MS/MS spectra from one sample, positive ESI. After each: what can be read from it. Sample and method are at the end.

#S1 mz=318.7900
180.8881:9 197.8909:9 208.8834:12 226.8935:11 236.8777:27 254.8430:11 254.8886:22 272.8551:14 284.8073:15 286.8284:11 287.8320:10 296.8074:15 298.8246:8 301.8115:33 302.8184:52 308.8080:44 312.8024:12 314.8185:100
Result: Reads as inorganic or metal-containing ion. Retention 12.2 min.

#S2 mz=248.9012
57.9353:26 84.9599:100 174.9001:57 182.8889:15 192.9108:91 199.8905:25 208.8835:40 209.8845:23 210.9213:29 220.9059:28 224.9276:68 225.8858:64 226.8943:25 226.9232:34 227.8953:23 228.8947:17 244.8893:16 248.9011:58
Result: Reads as inorganic or metal-containing ion. A better scan would help confirm this. Retention 12.2 min.

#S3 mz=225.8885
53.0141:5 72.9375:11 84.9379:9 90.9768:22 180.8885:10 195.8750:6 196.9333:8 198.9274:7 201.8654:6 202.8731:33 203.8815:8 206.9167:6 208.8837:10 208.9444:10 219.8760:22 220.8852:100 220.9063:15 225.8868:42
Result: Reads as inorganic or metal-containing ion. Retention 12.2 min.

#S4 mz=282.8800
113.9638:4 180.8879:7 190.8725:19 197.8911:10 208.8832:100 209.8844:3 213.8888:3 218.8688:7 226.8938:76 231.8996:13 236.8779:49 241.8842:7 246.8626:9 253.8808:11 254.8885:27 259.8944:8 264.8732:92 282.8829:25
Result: Reads as inorganic or metal-containing ion. Retention 12.2 min.

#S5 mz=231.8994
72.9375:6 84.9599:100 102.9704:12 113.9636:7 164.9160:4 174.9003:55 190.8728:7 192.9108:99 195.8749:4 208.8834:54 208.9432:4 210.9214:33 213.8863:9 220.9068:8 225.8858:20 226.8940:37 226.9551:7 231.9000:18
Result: Reads as inorganic or metal-containing ion. Retention 12.2 min.

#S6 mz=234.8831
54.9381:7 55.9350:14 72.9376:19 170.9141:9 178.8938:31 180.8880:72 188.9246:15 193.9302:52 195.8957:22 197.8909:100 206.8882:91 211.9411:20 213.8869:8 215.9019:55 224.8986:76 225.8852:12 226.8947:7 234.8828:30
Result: Reads as inorganic or metal-containing ion. Retention 12.2 min.

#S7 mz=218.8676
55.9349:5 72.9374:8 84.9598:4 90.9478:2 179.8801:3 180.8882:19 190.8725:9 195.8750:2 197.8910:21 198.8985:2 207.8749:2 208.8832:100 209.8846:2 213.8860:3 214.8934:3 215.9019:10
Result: Reads as inorganic or metal-containing ion. Retention 12.2 min.

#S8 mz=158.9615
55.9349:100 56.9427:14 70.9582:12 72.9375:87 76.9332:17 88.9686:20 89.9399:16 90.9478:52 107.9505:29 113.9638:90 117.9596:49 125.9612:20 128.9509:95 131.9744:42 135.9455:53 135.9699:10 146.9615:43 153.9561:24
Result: Reads as inorganic or metal-containing ion. Retention 12.3 min.

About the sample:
Source: Mus musculus
Acquired on: Q Exactive
Preparation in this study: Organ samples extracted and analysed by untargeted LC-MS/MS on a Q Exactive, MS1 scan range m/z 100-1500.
Sex: female
Dataset: ABX 3D Mouse Plates 22-28
Tags: 3DMouse
